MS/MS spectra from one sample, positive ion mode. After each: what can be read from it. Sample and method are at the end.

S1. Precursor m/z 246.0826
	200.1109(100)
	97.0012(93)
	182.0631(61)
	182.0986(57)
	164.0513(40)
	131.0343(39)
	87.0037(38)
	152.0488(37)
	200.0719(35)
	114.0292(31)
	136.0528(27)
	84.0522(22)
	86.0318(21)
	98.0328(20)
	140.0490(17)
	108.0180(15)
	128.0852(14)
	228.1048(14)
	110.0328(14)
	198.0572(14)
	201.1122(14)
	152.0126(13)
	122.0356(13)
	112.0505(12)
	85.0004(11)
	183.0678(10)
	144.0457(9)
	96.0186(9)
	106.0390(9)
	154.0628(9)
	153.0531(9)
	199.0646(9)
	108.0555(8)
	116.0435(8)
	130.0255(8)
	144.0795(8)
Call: Small ions: 112.0505 C4H6N3O+, 108.0555 C5H6N3+, 96.0186 C3H2N3O+. No formula scored well. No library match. It comes off at 0.4 min.

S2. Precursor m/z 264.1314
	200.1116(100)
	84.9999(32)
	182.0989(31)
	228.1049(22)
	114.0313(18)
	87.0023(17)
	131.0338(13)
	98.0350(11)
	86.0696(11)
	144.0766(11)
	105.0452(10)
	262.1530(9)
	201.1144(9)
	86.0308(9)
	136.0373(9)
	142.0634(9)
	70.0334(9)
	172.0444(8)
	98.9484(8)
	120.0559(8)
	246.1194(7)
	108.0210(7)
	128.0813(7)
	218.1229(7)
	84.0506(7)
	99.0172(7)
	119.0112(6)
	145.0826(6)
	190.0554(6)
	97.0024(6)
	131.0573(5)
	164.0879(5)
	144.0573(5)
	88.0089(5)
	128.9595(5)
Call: Small ions: 144.0766 C5H10N3O2+, 128.0813 C5H10N3O+. No formula scored well. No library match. It comes off at 0.5 min.

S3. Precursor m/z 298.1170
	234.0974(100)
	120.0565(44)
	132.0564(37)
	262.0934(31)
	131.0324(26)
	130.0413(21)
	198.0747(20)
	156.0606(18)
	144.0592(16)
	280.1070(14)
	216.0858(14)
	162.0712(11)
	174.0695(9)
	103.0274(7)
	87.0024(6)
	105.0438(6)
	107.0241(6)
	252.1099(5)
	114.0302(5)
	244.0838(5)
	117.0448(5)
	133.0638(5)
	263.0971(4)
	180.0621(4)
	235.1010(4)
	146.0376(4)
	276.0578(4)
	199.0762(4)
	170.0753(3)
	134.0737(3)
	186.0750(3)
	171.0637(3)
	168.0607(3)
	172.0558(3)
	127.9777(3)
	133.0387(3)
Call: Small ions: 117.0448 C7H5N2+. Ranked ion formulas (unconfirmed): C9H21N3O6P+, score 0.11. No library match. It comes off at 0.6 min.

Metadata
Sample origin: Trametes versicolor
Instrument: impact HD
Material: mushroom fruiting body tissue
Setting: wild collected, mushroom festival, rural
Extract: methanol
Study: Mount Pisgah Mushrooms 2019 Samples
